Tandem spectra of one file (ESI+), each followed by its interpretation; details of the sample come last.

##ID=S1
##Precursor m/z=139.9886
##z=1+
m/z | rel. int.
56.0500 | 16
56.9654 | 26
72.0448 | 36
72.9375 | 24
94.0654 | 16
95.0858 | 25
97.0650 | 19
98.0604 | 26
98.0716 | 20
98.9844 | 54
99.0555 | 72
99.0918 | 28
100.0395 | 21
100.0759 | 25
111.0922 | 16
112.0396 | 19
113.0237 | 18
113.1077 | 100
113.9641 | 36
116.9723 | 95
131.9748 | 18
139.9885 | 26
Reads as inorganic or metal-containing ion. A better scan would help confirm this. Eluted at 5.0 min.

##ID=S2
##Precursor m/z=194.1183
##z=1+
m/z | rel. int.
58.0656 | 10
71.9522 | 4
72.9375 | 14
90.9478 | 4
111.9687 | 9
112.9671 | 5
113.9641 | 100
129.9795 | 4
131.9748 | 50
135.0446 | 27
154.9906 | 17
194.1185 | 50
Best ion formula, uncertain: C11H16NO2+. A better scan would help confirm this. Much of the strong signal is not assigned to this ion. Eluted at 4.8 min.

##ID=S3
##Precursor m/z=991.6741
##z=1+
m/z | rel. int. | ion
86.0965 | 10 | C5H12N+
104.1071 | 11 | C5H14NO+
125.0002 | 4 | 
184.0737 | 100 | C5H15NO4P+
185.0770 | 5 | 
496.3401 | 5 | C24H51NO7P+
Best ion formula, uncertain: C48H101N2O14P2+. Eluted at 5.1 min.

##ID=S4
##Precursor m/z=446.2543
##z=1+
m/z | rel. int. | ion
69.0339 | 5 | C4H5O+
107.0858 | 7 | C8H11+
119.0860 | 100 | C9H11+
120.0892 | 10 | 
129.0550 | 3 | 
133.0653 | 4 | 
135.0809 | 32 | C9H11O+
136.0844 | 4 | 
C25H36NO6+; most likely C25H32O6 as [M+NH4]+. No structure assigned. Eluted at 4.8 min.
Possible structures for C25H32O6 [M+NH4]+ (probability): Cc1ccc(C2OC(C(O)CO)C3OC(c4ccc(C)c(C)c4)OC(C)C3O2)cc1C 13% | Cc1ccc(C2OC3COC(c4ccc(C(C)C)cc4)OC3C(C(O)CO)O2)cc1C 9% | Cc1ccc(C2OCC3OC(c4ccc(C(C)C)cc4)OC(C(O)CO)C3O2)cc1C 5% | none of these 73%

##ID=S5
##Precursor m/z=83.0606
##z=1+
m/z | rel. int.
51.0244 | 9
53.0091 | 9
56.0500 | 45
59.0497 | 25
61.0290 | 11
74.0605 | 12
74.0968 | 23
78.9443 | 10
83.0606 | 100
[M+H]+ of C4H6N2; best candidate, uncertain: Fomepizole, Cc1cn[nH]c1. Eluted at 5.1 min.

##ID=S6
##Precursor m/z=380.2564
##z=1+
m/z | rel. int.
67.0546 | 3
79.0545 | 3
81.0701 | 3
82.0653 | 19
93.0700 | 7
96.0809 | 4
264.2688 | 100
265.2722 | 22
Probably SPBP 18:1;O2, C18H38NO5P, as [M+H]+. Much of the strong signal is not assigned to this ion. Eluted at 4.8 min.

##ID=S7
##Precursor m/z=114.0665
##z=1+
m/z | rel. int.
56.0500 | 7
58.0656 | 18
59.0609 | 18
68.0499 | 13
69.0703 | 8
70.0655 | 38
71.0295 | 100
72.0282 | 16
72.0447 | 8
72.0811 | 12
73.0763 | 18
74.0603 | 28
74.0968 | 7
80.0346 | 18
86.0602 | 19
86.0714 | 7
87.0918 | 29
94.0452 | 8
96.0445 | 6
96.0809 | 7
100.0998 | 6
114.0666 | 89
Best ion formula, uncertain: C4H8N3O+. The call may need more than this one scan. Eluted at 4.7 min.

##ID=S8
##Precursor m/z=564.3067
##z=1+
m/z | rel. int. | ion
86.0966 | 17 | C5H12N+
104.1072 | 100 | C5H14NO+
105.1106 | 5 | 
146.9822 | 14 | C2H5NaO4P+
184.0740 | 16 | 
505.2332 | 21 | C25H39NaO7P+
506.2380 | 6 | 
Tentatively the lipid LPC 20:5 (C28H48NO7P, [M+Na]+). Eluted at 4.9 min.

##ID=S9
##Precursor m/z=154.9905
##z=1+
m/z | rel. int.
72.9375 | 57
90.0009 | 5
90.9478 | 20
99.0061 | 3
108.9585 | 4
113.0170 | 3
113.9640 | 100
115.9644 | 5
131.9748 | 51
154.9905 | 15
Reads as inorganic or metal-containing ion. Eluted at 4.7 min.

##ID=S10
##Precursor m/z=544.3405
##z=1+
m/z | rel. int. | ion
60.0813 | 4 | C3H10N+
86.0966 | 24 | C5H12N+
104.1072 | 100 | C5H14NO+
105.1106 | 4 | 
125.0003 | 5 | C2H6O4P+
146.9823 | 15 | 
184.0741 | 58 | C5H15NO4P+
339.2898 | 3 | 
485.2646 | 15 | 
486.2681 | 4 | 
544.3405 | 4 | precursor
Tentatively the lipid LPC 20:4 (C28H50NO7P, [M+H]+). Eluted at 5.3 min.

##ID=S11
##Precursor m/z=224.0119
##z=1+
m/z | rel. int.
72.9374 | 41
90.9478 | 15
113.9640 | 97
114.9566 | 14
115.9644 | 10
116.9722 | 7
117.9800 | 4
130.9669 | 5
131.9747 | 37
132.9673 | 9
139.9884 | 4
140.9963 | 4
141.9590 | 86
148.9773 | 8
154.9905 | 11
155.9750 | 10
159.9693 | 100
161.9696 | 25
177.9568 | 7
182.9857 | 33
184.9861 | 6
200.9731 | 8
Reads as inorganic or metal-containing ion. Eluted at 4.8 min.

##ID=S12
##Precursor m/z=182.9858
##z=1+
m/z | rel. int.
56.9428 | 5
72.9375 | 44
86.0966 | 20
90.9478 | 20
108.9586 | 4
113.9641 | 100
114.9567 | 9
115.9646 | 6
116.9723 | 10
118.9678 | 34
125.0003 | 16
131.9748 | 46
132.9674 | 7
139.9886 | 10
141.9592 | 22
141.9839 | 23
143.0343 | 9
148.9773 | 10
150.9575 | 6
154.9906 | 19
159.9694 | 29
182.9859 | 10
Reads as inorganic or metal-containing ion. Eluted at 5.3 min.

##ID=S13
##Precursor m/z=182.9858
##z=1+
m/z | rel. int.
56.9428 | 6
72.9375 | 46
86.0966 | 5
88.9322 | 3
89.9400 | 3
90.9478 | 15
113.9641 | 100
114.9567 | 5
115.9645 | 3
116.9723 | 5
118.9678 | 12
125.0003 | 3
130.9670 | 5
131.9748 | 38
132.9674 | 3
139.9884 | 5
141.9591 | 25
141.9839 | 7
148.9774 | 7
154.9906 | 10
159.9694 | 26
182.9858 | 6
Reads as inorganic or metal-containing ion. Eluted at 4.9 min.

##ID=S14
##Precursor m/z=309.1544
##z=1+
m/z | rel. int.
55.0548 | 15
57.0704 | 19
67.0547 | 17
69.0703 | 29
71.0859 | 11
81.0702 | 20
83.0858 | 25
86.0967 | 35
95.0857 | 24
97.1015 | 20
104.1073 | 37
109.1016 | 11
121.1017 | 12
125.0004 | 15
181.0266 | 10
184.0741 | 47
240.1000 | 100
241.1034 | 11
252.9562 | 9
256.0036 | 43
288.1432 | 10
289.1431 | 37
Small ions: 109.1016 C8H13+, 104.1073 C5H14NO+, 97.1015 C7H13+, 95.0857 C7H11+, 86.0967 C5H12N+, 83.0858 C6H11+, 81.0702 C6H9+, 71.0859 C5H11+, 69.0703 C5H9+, 67.0547 C5H7+, 57.0704 C4H9+, 55.0548 C4H7+. Commonly read as 104.1073 (choline), though other structures fit. Eluted at 5.2 min.

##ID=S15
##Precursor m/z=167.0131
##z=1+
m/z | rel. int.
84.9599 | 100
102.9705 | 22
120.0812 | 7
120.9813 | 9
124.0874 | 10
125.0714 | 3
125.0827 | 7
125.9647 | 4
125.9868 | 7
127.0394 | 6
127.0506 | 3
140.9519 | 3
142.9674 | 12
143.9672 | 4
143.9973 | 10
Reads as inorganic or metal-containing ion. Eluted at 4.9 min.

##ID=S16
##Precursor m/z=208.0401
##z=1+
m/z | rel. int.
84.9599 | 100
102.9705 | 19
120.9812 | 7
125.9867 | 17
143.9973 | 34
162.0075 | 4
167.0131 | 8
Probably not a sample metabolite as such: calcium adduct ion, CaC7H10N3O2+. Eluted at 4.8 min.

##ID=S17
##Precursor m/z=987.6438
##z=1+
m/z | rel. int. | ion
60.0812 | 5 | C3H10N+
86.0965 | 18 | C5H12N+
104.1071 | 98 | C5H14NO+
105.1105 | 5 | 
125.0001 | 5 | C2H6O4P+
184.0738 | 100 | C5H15NO4P+
185.0772 | 5 | 
476.3139 | 5 | C24H47NO6P+
494.3245 | 23 | C24H49NO7P+
495.3279 | 6 | 
Best ion formula, uncertain: C48H97N2O14P2+. Likely class: Glycerophospholipids. Eluted at 4.9 min.

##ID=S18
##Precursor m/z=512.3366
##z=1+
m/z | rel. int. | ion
60.0813 | 6 | C3H10N+
86.0966 | 18 | C5H12N+
104.1072 | 100 | C5H14NO+
105.1106 | 5 | 
125.0003 | 8 | C2H6O4P+
184.0740 | 71 | C5H15NO4P+
185.0775 | 4 | 
494.3245 | 3 | 
512.3368 | 10 | precursor
Tentatively the lipid LPC 16:0;O (C24H50NO8P, [M+H]+). Eluted at 4.9 min.

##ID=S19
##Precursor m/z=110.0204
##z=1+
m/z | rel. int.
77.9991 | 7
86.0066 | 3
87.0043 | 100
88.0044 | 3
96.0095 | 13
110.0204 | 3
Probably not a sample metabolite as such: magnesium adduct ion, MgC2H4N3O+. A better scan would help confirm this. Eluted at 5.2 min.

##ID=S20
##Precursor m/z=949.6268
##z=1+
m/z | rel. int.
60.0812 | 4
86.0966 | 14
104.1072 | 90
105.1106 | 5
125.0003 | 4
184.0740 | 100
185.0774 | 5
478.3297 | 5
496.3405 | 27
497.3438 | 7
Small ions: 104.1072 C5H14NO+, 86.0966 C5H12N+. Commonly read as 104.1072 (choline), though other structures fit. Eluted at 5.1 min.

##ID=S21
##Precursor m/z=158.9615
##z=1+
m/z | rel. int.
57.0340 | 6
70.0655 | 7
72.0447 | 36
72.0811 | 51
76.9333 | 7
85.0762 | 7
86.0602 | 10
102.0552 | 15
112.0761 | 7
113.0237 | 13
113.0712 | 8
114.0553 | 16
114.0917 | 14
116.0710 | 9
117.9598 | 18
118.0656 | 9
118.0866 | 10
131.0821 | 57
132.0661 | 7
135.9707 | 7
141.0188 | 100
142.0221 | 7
Not annotated. Eluted at 4.7 min.

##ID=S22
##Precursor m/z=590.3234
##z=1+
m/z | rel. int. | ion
86.0967 | 18 | C5H12N+
104.1073 | 100 | C5H14NO+
105.1107 | 4 | 
146.9823 | 13 | C2H5NaO4P+
184.0741 | 5 | 
531.2509 | 17 | C27H41NaO7P+
532.2542 | 6 | 
Tentatively the lipid LPC 22:6 (C30H50NO7P, [M+Na]+). Eluted at 5.0 min.

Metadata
Organism or sample type: Mus musculus
Mass spectrometer: Q Exactive
Preparation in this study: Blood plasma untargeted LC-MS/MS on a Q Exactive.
Time: 10 weeks
Material: blood plasma
Study: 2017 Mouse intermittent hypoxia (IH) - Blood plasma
Keywords: intermittent hypoxia, Blood plasma
MassIVE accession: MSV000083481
